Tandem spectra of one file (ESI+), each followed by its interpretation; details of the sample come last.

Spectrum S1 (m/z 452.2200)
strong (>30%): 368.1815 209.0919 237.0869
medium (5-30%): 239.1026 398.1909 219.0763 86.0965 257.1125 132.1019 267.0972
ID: Small ions: 132.1019 C6H14NO2+, 86.0965 C5H12N+. Commonly read as 86.0965 (leucine or isoleucine immonium), though other structures fit. No formula scored well. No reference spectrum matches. Retention time: 0.9 min.

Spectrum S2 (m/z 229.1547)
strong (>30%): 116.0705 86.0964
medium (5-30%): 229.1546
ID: Likely formula C11H20N2O3 ([M+H]+, ion C11H21N2O3+). Likely class: Carboxylic acids and derivatives. Retention time: 0.9 min.
Annotated peaks: m/z 86.0964 C5H12N+; m/z 116.0705 C5H10NO2+; m/z 229.1546 precursor
Chance of each structure for C11H20N2O3 [M+H]+: H-Ile-Pro-OH, CCC(C)C(N)C(=O)N1CCCC1C(=O)O 29%; Leucylproline, CC(C)CC(N)C(=O)N1CCCC1C(=O)O 17%; something else 54%

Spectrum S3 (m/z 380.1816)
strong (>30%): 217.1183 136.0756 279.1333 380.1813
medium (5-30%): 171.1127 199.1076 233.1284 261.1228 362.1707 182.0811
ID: [M+H]+ of C18H25N3O6; probably Tyr-Pro-Thr, CC(O)C(NC(=O)C1CCCN1C(=O)C(N)Cc1ccc(O)cc1)C(=O)O or a near isomer. Retention time: 0.9 min.
Annotated peaks: m/z 136.0756 C8H10NO+; m/z 171.1127 C8H15N2O2+; m/z 182.0811 C9H12NO3+; m/z 199.1076 C9H15N2O3+; m/z 217.1183 C9H17N2O4+; m/z 233.1284 C13H17N2O2+; m/z 261.1228 C14H17N2O3+; m/z 279.1333 C14H19N2O4+; m/z 362.1707 C18H24N3O5+ (H2O lost); m/z 380.1813 precursor
Chance of each structure for C18H25N3O6 [M+H]+: Tyr-Pro-Thr, CC(O)C(NC(=O)C1CCCN1C(=O)C(N)Cc1ccc(O)cc1)C(=O)O 73%; something else 27%

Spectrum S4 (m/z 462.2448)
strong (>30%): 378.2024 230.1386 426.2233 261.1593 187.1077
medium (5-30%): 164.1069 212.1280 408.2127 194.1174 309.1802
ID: Likely formula C20H35N3O9 ([M+H]+, ion C20H36N3O9+). Likely class: Carboxylic acids and derivatives. A better scan would help confirm this. Retention time: 0.9 min.
Annotated peaks: m/z 164.1069 C10H14NO+; m/z 187.1077 C8H15N2O3+; m/z 194.1174 C11H16NO2+; m/z 212.1280 C11H18NO3+; m/z 230.1386 C11H20NO4+; m/z 309.1802 C16H25N2O4+; m/z 378.2024 C19H28N3O5+ (CH8O4 lost); m/z 408.2127 C20H30N3O6+ (3 H2O lost); m/z 426.2233 C20H32N3O7+ (2 H2O lost)
Chance of each structure for C20H35N3O9 [M+H]+: CCC(C)C(NCC(=O)C(O)C(O)C(O)CO)C(=O)N1CCCC1C(=O)NC(C)C(=O)O (in silico) 7%; CC(C)CC(NCC(=O)C(O)C(O)C(O)CO)C(=O)N1CCCC1C(=O)NC(C)C(=O)O (in silico) 7%; something else 86%

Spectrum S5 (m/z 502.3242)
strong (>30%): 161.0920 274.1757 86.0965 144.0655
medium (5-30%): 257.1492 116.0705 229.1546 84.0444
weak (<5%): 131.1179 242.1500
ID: Ion formula probably C23H44N5O7+. Retention time: 0.9 min.
Annotated peaks: m/z 84.0444 C4H6NO+; m/z 86.0965 C5H12N+; m/z 116.0705 C5H10NO2+; m/z 131.1179 C6H15N2O+; m/z 144.0655 C6H10NO3+; m/z 161.0920 C6H13N2O3+; m/z 229.1546 C11H21N2O3+; m/z 242.1500 C11H20N3O3+; m/z 257.1492 C12H21N2O4+; m/z 274.1757 C12H24N3O4+

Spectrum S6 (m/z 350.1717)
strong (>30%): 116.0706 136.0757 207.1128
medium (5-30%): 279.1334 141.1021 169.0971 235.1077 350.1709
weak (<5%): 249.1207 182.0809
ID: [M+H]+ of C17H23N3O5; probably Ala-Tyr-Pro, CC(N)C(=O)NC(Cc1ccc(O)cc1)C(=O)N1CCCC1C(=O)O or a near isomer. Likely class: Carboxylic acids and derivatives. Retention time: 0.9 min.
Annotated peaks: m/z 116.0706 C5H10NO2+; m/z 136.0757 C8H10NO+; m/z 141.1021 C7H13N2O+; m/z 169.0971 C8H13N2O2+; m/z 207.1128 C11H15N2O2+; m/z 235.1077 C12H15N2O3+; m/z 279.1334 C14H19N2O4+ (C3H5NO lost); m/z 350.1709 precursor
Chance of each structure for C17H23N3O5 [M+H]+: Ala-Tyr-Pro, CC(N)C(=O)NC(Cc1ccc(O)cc1)C(=O)N1CCCC1C(=O)O 71%; something else 29%

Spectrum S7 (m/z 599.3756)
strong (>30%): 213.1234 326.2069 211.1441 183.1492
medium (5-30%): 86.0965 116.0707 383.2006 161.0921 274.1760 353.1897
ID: Small ions: 161.0921 C6H13N2O3+, 116.0707 C5H10NO2+, 86.0965 C5H12N+. Commonly read as 86.0965 (leucine or isoleucine immonium), though other structures fit. Candidate ion formulas, none certain: C28H51N6O8+ (95% of fragment height). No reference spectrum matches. Retention time: 1.0 min.

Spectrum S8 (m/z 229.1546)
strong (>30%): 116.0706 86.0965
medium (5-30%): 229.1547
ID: Tentatively H-Ile-Pro-OH, CCC(C)C(N)C(=O)N1CCCC1C(=O)O or a related isomer (C11H20N2O3, [M+H]+). Likely class: Carboxylic acids and derivatives. Retention time: 1.0 min.
Annotated peaks: m/z 86.0965 C5H12N+; m/z 116.0706 C5H10NO2+; m/z 229.1547 precursor
Chance of each structure for C11H20N2O3 [M+H]+: H-Ile-Pro-OH, CCC(C)C(N)C(=O)N1CCCC1C(=O)O 46%; Leucylproline, CC(C)CC(N)C(=O)N1CCCC1C(=O)O 22%; something else 32%

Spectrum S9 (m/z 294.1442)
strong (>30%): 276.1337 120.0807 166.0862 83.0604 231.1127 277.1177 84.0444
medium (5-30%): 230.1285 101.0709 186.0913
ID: Tentatively Gln-Phe, NC(=O)CCC(N)C(=O)NC(Cc1ccccc1)C(=O)O or a related isomer (C14H19N3O4, [M+H]+). Retention time: 1.0 min.
Annotated peaks: m/z 83.0604 C4H7N2+; m/z 84.0444 C4H6NO+; m/z 101.0709 C4H9N2O+; m/z 120.0807 C8H10N+; m/z 166.0862 C9H12NO2+; m/z 186.0913 C12H12NO+; m/z 230.1285 C13H16N3O+ (CH2O2 + H2O lost); m/z 231.1127 C13H15N2O2+ (CH5NO2 lost); m/z 276.1337 C14H18N3O3+ (H2O lost); m/z 277.1177 C14H17N2O4+ (NH3 lost)
Chance of each structure for C14H19N3O4 [M+H]+: Gln-Phe, NC(=O)CCC(N)C(=O)NC(Cc1ccccc1)C(=O)O 69%; something else 31%

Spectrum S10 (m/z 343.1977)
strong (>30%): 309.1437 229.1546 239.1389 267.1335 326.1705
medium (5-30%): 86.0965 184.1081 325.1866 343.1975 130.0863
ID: Ion formula probably C15H27N4O5+. Retention time: 1.0 min.
Annotated peaks: m/z 86.0965 C5H12N+; m/z 130.0863 C6H12NO2+; m/z 184.1081 C8H14N3O2+; m/z 229.1546 C11H21N2O3+; m/z 239.1389 C12H19N2O3+; m/z 267.1335 C13H19N2O4+ (C2H8N2O lost); m/z 325.1866 C15H25N4O4+ (H2O lost); m/z 326.1705 C15H24N3O5+ (NH3 lost); m/z 343.1975 precursor

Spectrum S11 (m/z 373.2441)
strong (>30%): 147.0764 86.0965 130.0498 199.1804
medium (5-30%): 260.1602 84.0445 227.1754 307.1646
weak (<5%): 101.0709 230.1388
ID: Tentatively Ile-Ile-Gln, CCC(C)C(N)C(=O)NC(C(=O)NC(CCC(N)=O)C(=O)O)C(C)CC or a related isomer (C17H32N4O5, [M+H]+). Likely class: Polypeptides. Retention time: 1.0 min.
Annotated peaks: m/z 84.0445 C4H6NO+; m/z 86.0965 C5H12N+; m/z 101.0709 C4H9N2O+; m/z 130.0498 C5H8NO3+; m/z 147.0764 C5H11N2O3+; m/z 199.1804 C11H23N2O+; m/z 227.1754 C12H23N2O2+; m/z 260.1602 C11H22N3O4+
Chance of each structure for C17H32N4O5 [M+H]+: Leu-Leu-Gln, CC(C)CC(N)C(=O)NC(CC(C)C)C(=O)NC(CCC(N)=O)C(=O)O 12%; Ile-Ile-Gln, CCC(C)C(N)C(=O)NC(C(=O)NC(CCC(N)=O)C(=O)O)C(C)CC 9%; Leu-Ile-Gln, CCC(C)C(NC(=O)C(N)CC(C)C)C(=O)NC(CCC(N)=O)C(=O)O 8%; Ile-Leu-Gln, CCC(C)C(N)C(=O)NC(CC(C)C)C(=O)NC(CCC(N)=O)C(=O)O 7%; something else 64%

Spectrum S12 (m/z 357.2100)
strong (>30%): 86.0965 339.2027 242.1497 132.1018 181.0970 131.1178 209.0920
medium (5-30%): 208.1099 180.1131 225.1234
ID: Ion formula probably C16H29N4O5+. Retention time: 1.0 min.
Annotated peaks: m/z 86.0965 C5H12N+; m/z 131.1178 C6H15N2O+; m/z 132.1018 C6H14NO2+; m/z 180.1131 C9H14N3O+; m/z 181.0970 C9H13N2O2+; m/z 208.1099 C12H16O3+•; m/z 209.0920 C10H13N2O3+; m/z 225.1234 C11H17N2O3+; m/z 242.1497 C11H20N3O3+; m/z 339.2027 C16H27N4O4+ (H2O lost)

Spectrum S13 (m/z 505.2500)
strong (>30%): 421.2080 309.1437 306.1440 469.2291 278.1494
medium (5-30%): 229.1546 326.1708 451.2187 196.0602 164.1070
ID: Ion formula probably C21H37N4O10+. Retention time: 1.1 min.
Annotated peaks: m/z 164.1070 C10H14NO+; m/z 196.0602 C9H10NO4+; m/z 229.1546 C11H21N2O3+; m/z 278.1494 C14H20N3O3+; m/z 309.1437 C15H21N2O5+; m/z 326.1708 C15H24N3O5+; m/z 451.2187 C21H31N4O7+ (3 H2O lost); m/z 469.2291 C21H33N4O8+ (2 H2O lost)

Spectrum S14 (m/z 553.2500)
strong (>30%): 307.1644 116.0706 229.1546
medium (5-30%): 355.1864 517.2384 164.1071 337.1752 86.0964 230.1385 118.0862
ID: Ion formula probably C25H37N4O10+. This ion alone may not settle the call. Retention time: 1.1 min.
Annotated peaks: m/z 86.0964 C5H12N+; m/z 116.0706 C5H10NO2+; m/z 118.0862 C5H12NO2+; m/z 164.1071 C10H14NO+; m/z 229.1546 C11H21N2O3+; m/z 230.1385 C11H20NO4+; m/z 307.1644 C16H23N2O4+; m/z 337.1752 C17H25N2O5+; m/z 355.1864 C17H27N2O6+

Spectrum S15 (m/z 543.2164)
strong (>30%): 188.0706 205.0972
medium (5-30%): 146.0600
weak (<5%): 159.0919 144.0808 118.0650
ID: Candidate ion formulas, none certain: C24H35N2O12+ (100% of fragment height). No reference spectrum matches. Retention time: 1.1 min.

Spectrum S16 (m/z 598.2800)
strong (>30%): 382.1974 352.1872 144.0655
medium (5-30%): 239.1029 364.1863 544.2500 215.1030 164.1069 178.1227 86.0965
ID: Precursor loses 3 H2O to 544.2500. Small ions: 144.0655 C6H10NO3+, 86.0965 C5H12N+. Commonly read as 86.0965 (leucine or isoleucine immonium), though other structures fit. No formula scored well. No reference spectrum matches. Retention time: 1.1 min.

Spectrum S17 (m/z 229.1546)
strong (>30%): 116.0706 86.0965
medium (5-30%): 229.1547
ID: Likely formula C11H20N2O3 ([M+H]+, ion C11H21N2O3+). Likely class: Carboxylic acids and derivatives. Retention time: 1.1 min.
Annotated peaks: m/z 86.0965 C5H12N+; m/z 116.0706 C5H10NO2+; m/z 229.1547 precursor
Chance of each structure for C11H20N2O3 [M+H]+: H-Ile-Pro-OH, CCC(C)C(N)C(=O)N1CCCC1C(=O)O 29%; Leucylproline, CC(C)CC(N)C(=O)N1CCCC1C(=O)O 17%; something else 54%

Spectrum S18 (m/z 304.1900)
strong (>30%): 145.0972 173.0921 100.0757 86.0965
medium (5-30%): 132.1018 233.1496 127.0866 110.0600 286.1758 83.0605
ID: Small ions: 132.1018 C6H14NO2+, 127.0866 C6H11N2O+, 110.0600 C6H8NO+, 100.0757 C5H10NO+, 86.0965 C5H12N+, 83.0605 C4H7N2+. Commonly read as 86.0965 (leucine or isoleucine immonium), though other structures fit. No formula scored well. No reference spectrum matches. Retention time: 1.1 min.

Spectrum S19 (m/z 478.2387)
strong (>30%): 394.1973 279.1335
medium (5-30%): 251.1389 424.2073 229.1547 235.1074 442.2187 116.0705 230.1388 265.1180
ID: Ion formula probably C20H36N3O10+. Retention time: 1.1 min.
Annotated peaks: m/z 116.0705 C5H10NO2+; m/z 229.1547 C11H21N2O3+; m/z 230.1388 C11H20NO4+; m/z 235.1074 C12H15N2O3+; m/z 251.1389 C13H19N2O3+; m/z 394.1973 C19H28N3O6+ (CH8O4 lost); m/z 424.2073 C20H30N3O7+ (3 H2O lost); m/z 442.2187 C20H32N3O8+ (2 H2O lost)
Chance of each structure for C20H35N3O10 [M+H]+: CC(C)CC(NC(=O)C1CCCN1C(=O)C(CO)NCC(=O)C(O)C(O)C(O)CO)C(=O)O (in silico) 6%; CCC(C)C(NC(=O)C1CCCN1C(=O)C(CO)NCC(=O)C(O)C(O)C(O)CO)C(=O)O (in silico) 4%; something else 90%

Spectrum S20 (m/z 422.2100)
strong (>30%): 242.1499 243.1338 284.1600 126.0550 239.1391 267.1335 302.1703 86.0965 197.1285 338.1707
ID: Small ions: 126.0550 C6H8NO2+, 86.0965 C5H12N+. Commonly read as 86.0965 (leucine or isoleucine immonium), though other structures fit. No formula scored well. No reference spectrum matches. Retention time: 1.2 min.

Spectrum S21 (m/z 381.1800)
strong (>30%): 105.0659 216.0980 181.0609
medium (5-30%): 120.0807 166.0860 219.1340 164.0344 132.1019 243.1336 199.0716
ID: Small ions: 132.1019 C6H14NO2+, 120.0807 C8H10N+, 105.0659 C3H9N2O2+. Commonly read as 120.0807 (phenylalanine immonium), though other structures fit. Candidate ion formulas, none certain: C14H29N4O6S+ (93% of fragment height). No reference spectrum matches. Retention time: 1.2 min.

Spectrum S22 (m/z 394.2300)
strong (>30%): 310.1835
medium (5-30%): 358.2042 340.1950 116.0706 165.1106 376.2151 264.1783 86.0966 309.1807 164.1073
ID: Small ions: 164.1073 C10H14NO+, 116.0706 C5H10NO2+, 86.0966 C5H12N+. No formula scored well. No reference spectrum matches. Retention time: 1.2 min.

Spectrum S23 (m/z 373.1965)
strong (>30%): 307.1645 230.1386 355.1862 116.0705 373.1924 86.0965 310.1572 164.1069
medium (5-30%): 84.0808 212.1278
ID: Precursor loses H2O to 355.1862. Candidate ion formulas, none certain: C17H29N2O7+ (90% of fragment height). Top candidate: [M+H]+ of C17H28N2O7. Under C17H29N2O7+: peaks explained: 355.1862 C17H27N2O6+, 307.1645 C16H23N2O4+, 230.1386 C11H20NO4+, 212.1278 C11H18NO3+, 164.1069 C10H14NO+, 116.0705 C5H10NO2+, 86.0965 C5H12N+, 84.0808 C5H10N+. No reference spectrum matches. Retention time: 1.2 min.

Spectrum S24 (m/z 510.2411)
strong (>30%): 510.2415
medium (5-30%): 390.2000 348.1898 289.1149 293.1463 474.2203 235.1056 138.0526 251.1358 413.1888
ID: Likely formula C22H37N3O9 ([M+Na]+, ion C22H37N3NaO9+). Retention time: 1.2 min.
Annotated peaks: m/z 138.0526 C5H9NNaO2+; m/z 235.1056 C10H16N2NaO3+; m/z 251.1358 C11H20N2NaO3+; m/z 289.1149 C13H18N2NaO4+; m/z 293.1463 C13H22N2NaO4+; m/z 348.1898 C16H27N3NaO4+; m/z 390.2000 C18H29N3NaO5+; m/z 413.1888 C17H30N2NaO8+ (C5H7NO lost); m/z 510.2415 precursor
Chance of each structure for C22H37N3O9 [M+Na]+: CC(C)CC(NCC(=O)C(O)C(O)C(O)CO)C(=O)N1CCCC1C(=O)N1CCCC1C(=O)O (in silico) 12%; CCC(C)C(NCC(=O)C(O)C(O)C(O)CO)C(=O)N1CCCC1C(=O)N1CCCC1C(=O)O (in silico) 6%; something else 82%

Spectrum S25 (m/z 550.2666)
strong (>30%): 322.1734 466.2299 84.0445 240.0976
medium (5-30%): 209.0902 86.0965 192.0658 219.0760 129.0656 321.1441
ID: Small ions: 129.0656 C5H9N2O2+, 86.0965 C5H12N+, 84.0445 C4H6NO+. Commonly read as 86.0965 (leucine or isoleucine immonium), 84.0445 (glutamate or glutamine fragment), though other structures fit. No formula scored well. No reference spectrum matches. Retention time: 1.2 min.

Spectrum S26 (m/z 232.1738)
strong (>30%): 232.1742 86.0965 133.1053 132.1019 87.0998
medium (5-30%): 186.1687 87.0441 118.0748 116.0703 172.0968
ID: [M+H]+ of C11H22N2O3; probably H-Ile-Val-OH, CCC(C)C(N)C(=O)NC(C(=O)O)C(C)C or a near isomer. Likely class: Carboxylic acids and derivatives. The selected precursor is its M+1 isotope peak. Retention time: 1.2 min.

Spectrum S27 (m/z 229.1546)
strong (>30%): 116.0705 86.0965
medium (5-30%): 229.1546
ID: Likely formula C11H20N2O3 ([M+H]+, ion C11H21N2O3+). Retention time: 1.2 min.
Annotated peaks: m/z 86.0965 C5H12N+; m/z 116.0705 C5H10NO2+; m/z 229.1546 precursor
Chance of each structure for C11H20N2O3 [M+H]+: H-Ile-Pro-OH, CCC(C)C(N)C(=O)N1CCCC1C(=O)O 29%; Leucylproline, CC(C)CC(N)C(=O)N1CCCC1C(=O)O 17%; something else 54%

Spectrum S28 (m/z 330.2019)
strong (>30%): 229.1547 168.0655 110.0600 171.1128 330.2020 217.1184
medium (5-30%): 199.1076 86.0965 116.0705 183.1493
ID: Likely formula C15H27N3O5 ([M+H]+, ion C15H28N3O5+). Retention time: 1.2 min.
Annotated peaks: m/z 86.0965 C5H12N+; m/z 110.0600 C6H8NO+; m/z 116.0705 C5H10NO2+; m/z 168.0655 C8H10NO3+; m/z 171.1128 C8H15N2O2+; m/z 183.1493 C10H19N2O+; m/z 199.1076 C9H15N2O3+; m/z 217.1184 C9H17N2O4+; m/z 229.1547 C11H21N2O3+; m/z 330.2020 precursor
Chance of each structure for C15H27N3O5 [M+H]+: Thr-Pro-Ile, CCC(C)C(NC(=O)C1CCCN1C(=O)C(N)C(C)O)C(=O)O 20%; Thr-Pro-Leu, CC(C)CC(NC(=O)C1CCCN1C(=O)C(N)C(C)O)C(=O)O 4%; something else 76%

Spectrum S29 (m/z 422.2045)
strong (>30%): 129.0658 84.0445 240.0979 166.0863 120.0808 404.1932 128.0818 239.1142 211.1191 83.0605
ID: [M+H]+ of C19H27N5O6; probably Gln-Gln-Phe, NC(=O)CCC(N)C(=O)NC(CCC(N)=O)C(=O)NC(Cc1ccccc1)C(=O)O or a near isomer. Retention time: 1.2 min.
Annotated peaks: m/z 83.0605 C4H7N2+; m/z 84.0445 C4H6NO+; m/z 120.0808 C8H10N+; m/z 128.0818 C5H10N3O+; m/z 129.0658 C5H9N2O2+; m/z 166.0863 C9H12NO2+; m/z 211.1191 C9H15N4O2+; m/z 239.1142 C10H15N4O3+; m/z 240.0979 C10H14N3O4+; m/z 404.1932 C19H26N5O5+ (H2O lost)
Chance of each structure for C19H27N5O6 [M+H]+: Gln-Gln-Phe, NC(=O)CCC(N)C(=O)NC(CCC(N)=O)C(=O)NC(Cc1ccccc1)C(=O)O 72%; something else 28%

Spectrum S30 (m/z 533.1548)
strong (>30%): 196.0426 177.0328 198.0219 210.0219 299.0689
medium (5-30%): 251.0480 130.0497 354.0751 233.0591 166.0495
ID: Likely formula C20H28N4O11S ([M+H]+, ion C20H29N4O11S+). Likely class: Carboxylic acids and derivatives. Retention time: 1.3 min.
Annotated peaks: m/z 130.0497 C5H8NO3+; m/z 166.0495 C8H8NO3+; m/z 196.0426 C9H10NO2S+; m/z 198.0219 C8H8NO3S+; m/z 210.0219 C9H8NO3S+; m/z 299.0689 C12H15N2O5S+; m/z 354.0751 C14H16N3O6S+

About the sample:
Source: Zea mays, Bacillus subtilis
MS platform: Q-Exactive
Preparation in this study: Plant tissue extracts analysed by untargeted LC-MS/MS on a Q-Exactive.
Run details: material: seed; time: time point T4
Study: Corn Time Laps II
Tags: plant microbe interaction, non-targted metabolomics
